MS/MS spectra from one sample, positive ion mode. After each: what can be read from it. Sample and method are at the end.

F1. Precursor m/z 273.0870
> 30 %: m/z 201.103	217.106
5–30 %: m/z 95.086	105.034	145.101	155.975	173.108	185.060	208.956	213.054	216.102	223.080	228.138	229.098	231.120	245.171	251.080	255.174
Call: Precursor loses CO2 to 229.098. Low-mass fragments fit 173.108 C11H13N2+, 95.086 C7H11+. tR 11.9 min.

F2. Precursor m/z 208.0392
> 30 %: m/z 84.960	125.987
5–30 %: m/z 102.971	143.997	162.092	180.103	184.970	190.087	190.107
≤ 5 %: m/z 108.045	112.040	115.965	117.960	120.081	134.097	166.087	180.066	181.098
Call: Reads as inorganic or metal-containing ion. tR 11.9 min.

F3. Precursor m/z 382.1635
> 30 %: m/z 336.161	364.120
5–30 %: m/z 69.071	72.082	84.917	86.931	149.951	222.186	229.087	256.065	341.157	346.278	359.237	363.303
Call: Low-mass fragments fit 72.082 C4H10N+, 69.071 C5H9+. tR 11.9 min.

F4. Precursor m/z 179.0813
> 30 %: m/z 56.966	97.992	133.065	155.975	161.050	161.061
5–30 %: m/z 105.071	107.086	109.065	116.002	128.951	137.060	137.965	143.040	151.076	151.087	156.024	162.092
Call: Precursor loses CO to 151.087. Low-mass fragments fit 151.087 C8H11N2O+, 109.065 C7H9O+, 107.086 C8H11+, 105.071 C8H9+. tR 11.9 min.

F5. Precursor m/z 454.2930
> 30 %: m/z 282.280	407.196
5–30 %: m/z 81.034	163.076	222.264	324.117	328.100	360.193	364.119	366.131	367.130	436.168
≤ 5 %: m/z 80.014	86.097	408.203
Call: Tentative composition C21H45NO7P+. Likely class: Glycerophospholipids. tR 11.9 min.
Peak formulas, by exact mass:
- 80.014 C4H2NO+
- 81.034 C5H5O+
- 86.097 C5H12N+
- 163.076 C10H11O2+
- 282.280 C18H36NO+
Structure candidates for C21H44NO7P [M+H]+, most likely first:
- GPNAE 16:0, CCCCCCCCCCCCCCCC(=O)NCCOP(=O)(O)OCC(O)CO, p=0.43
- something else, p=0.57

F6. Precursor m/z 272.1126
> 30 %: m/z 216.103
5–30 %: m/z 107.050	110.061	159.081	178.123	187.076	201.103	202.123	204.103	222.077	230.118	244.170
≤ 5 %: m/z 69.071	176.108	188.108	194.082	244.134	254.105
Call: Low-mass fragments fit 110.061 C6H8NO+, 107.050 C7H7O+. tR 11.9 min.

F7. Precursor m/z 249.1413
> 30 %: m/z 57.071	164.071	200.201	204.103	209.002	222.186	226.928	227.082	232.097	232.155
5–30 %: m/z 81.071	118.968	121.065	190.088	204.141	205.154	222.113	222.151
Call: Low-mass fragments fit 81.071 C6H9+. tR 11.9 min.

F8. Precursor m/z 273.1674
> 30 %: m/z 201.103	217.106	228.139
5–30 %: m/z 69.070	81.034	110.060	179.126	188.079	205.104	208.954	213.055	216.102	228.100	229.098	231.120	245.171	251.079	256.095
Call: Precursor loses C4H8 to 217.106. Low-mass fragments fit 69.070 C5H9+. tR 11.9 min.

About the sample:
Source given for the study: cereal vinegar sediment (food)
Instrument: Q Exactive HF-X
Sample metadata: material: cereal vinegar sediment; method: positive mode, HSS T3, Q Exactive HF-X; extract: 80% methanol
Project: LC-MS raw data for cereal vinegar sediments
